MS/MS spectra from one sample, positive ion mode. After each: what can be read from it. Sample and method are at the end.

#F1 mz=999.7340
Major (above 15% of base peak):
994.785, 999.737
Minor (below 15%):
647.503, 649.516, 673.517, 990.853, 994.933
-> The ion is C65H100NaO6+. This ion alone may not settle the call. Observed at 10.1 min.

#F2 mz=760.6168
Major (above 15% of base peak):
184.073 [C5H15NO4P+], 579.533 [C37H71O4+], 619.600 [C41H79O3+]
Minor (below 15%):
308.297, 502.514, 694.540, 694.667
-> Best ion formula, uncertain: C43H87NO7P+. A better scan would help confirm this. Confidence 0.68. Observed at 8.4 min.

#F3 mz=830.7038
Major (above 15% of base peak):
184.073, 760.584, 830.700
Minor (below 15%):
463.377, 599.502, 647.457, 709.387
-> Best ion formula, uncertain: C48H97NO7P+. A better scan would help confirm this. Observed at 9.1 min.

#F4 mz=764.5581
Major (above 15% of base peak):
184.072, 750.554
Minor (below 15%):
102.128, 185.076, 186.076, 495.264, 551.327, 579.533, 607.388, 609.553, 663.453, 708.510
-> Best ion formula, uncertain: C44H79NO7P+. Observed at 7.7 min.

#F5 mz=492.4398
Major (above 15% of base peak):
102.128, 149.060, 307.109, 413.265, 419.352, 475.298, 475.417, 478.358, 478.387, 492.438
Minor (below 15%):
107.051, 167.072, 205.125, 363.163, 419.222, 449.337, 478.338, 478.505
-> Best ion formula, uncertain: C31H58NO3+. This ion alone may not settle the call. Much of the strong signal is not assigned to this ion. Observed at 8.2 min.

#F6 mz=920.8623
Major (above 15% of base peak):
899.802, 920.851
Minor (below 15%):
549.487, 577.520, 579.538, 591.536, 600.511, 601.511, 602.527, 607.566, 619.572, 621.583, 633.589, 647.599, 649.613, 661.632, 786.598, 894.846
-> Best ion formula, uncertain: C58H114NO6+. Observed at 11.3 min.

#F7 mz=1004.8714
Major (above 15% of base peak):
954.850 [C61H112NO6+ (C4H2 lost)], 1004.866 [C65H114NO6+ precursor]
Minor (below 15%):
577.519, 603.535, 605.549 [C39H73O4+], 625.523, 627.536 [C41H71O4+], 629.555, 631.568 [C41H75O4+], 633.580 [C41H77O4+], 653.550 [C43H73O4+], 655.567 [C43H75O4+], 657.583 [C43H77O4+], 659.599 [C43H79O4+], 681.581 [C45H77O4+], 937.826 [C61H109O6+ (C4H5N lost)]
-> Best ion formula, uncertain: C65H114NO6+. A better scan would help confirm this. Confidence 0.72. Observed at 10.8 min.

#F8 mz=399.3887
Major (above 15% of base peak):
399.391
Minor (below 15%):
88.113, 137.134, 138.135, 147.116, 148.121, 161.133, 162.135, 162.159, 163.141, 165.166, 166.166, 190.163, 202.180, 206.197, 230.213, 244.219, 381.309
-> Small ions: 162.159 C7H20N3O+, 161.133 C12H17+, 137.134 C10H17+, 88.113 C5H14N+. Observed at 10.9 min.

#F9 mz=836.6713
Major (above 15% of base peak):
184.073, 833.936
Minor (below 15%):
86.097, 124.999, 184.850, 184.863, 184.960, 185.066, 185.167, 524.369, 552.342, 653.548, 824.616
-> A weak lead: SM 44:5;O2, C49H91N2O6P, [M+H]+. The selected precursor is its M+1 isotope peak. Confidence 0.64. Observed at 7.2 min.

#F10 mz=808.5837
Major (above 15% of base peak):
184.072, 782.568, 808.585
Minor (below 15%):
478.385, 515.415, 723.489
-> The ion is C44H84NNaO8P+. Observed at 11.4 min.

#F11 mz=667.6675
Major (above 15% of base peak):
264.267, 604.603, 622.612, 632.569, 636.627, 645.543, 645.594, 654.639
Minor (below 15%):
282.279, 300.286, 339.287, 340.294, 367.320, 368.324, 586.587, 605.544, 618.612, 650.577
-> Best ion formula, uncertain: C42H87N2O3+. Much of the strong signal is not assigned to this ion. Observed at 8.5 min.

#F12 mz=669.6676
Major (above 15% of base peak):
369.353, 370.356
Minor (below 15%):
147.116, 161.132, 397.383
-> Ranked ion formulas (unconfirmed): C45H85N2O+ (93% of fragment height). Observed at 11.0 min.

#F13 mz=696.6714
Major (above 15% of base peak):
327.229 [C22H31O2+], 369.350 [C27H45+], 397.383 [C29H49+], 413.264, 580.536, 696.664 [C47H86NO2+ precursor]
Minor (below 15%):
135.120, 147.116, 161.131 [C12H17+], 265.234, 285.260, 299.275, 327.255, 328.233, 579.532, 581.520, 581.551, 654.192
-> Likely formula C47H82O2 ([M+NH4]+, ion C47H86NO2+). Class: Steroids and steroid derivatives. Confidence 0.93. Observed at 11.3 min.
Ranked candidates for C47H82O2 [M+NH4]+: SE 29:1/18:1, CCCCCCC=CCCCCCCCCCC(=O)OC1CCC2(C)C(=CCC3C2CCC2(C)C(C(C)CCC(CC)C(C)C)CCC32)C1 (0.18); CCCCCCCCCC=CCCCCCCCC(=O)OC1CCC2(C)C(=CCC3C2CCC2(C)C(C(C)CCC(C)C(C)C)CCC32)C1 (0.05); none of these (0.77)

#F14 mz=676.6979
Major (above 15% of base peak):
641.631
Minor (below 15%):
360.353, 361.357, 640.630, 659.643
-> Likely inorganic or metal-containing ion. Confidence 0.80. Observed at 9.4 min.

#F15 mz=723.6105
Major (above 15% of base peak):
383.368 [C28H47+], 723.606 [C49H80NaO2+ precursor]
Minor (below 15%):
147.117, 161.132, 175.147, 189.163, 203.180, 243.209, 257.227, 327.231, 680.636
-> Probably CE 22:4, C49H80O2, as [M+Na]+. This ion alone may not settle the call. Confidence 0.72. Observed at 10.9 min.

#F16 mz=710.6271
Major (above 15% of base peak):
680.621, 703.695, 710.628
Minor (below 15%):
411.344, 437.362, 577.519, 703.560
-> Best ion formula, uncertain: C43H84NO6+. A better scan would help confirm this. Much of the strong signal is not assigned to this ion. Observed at 9.3 min.

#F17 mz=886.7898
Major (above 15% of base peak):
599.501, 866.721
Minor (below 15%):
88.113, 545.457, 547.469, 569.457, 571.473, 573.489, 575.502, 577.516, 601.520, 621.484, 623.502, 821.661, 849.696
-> The ion is C56H104NO6+. A better scan would help confirm this. Much of the strong signal is not assigned to this ion. Observed at 9.8 min.

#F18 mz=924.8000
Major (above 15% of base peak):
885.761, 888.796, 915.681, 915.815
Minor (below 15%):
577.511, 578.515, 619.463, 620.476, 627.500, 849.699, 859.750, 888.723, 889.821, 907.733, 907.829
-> Best ion formula, uncertain: C59H106NO6+. Observed at 10.0 min.

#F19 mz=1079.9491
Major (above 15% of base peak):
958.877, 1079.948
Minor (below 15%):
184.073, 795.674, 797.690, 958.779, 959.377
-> Best ion formula, uncertain: C65H128N2O7P+. Observed at 10.5 min.

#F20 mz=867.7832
Major (above 15% of base peak):
579.535, 580.540
Minor (below 15%):
537.526 [C35H69O3+], 563.541, 577.520, 836.621, 836.810
-> Best ion formula, uncertain: C55H104NaO5+. Observed at 11.0 min.

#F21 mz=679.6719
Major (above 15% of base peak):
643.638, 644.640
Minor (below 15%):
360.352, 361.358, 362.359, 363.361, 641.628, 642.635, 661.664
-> Likely inorganic or metal-containing ion. Confidence 0.80. Observed at 9.3 min.

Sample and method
Organism: Mus musculus
Time: 10 months
Material: plasma
Treatment: maternal Western high-fat diet, no BPA
Project: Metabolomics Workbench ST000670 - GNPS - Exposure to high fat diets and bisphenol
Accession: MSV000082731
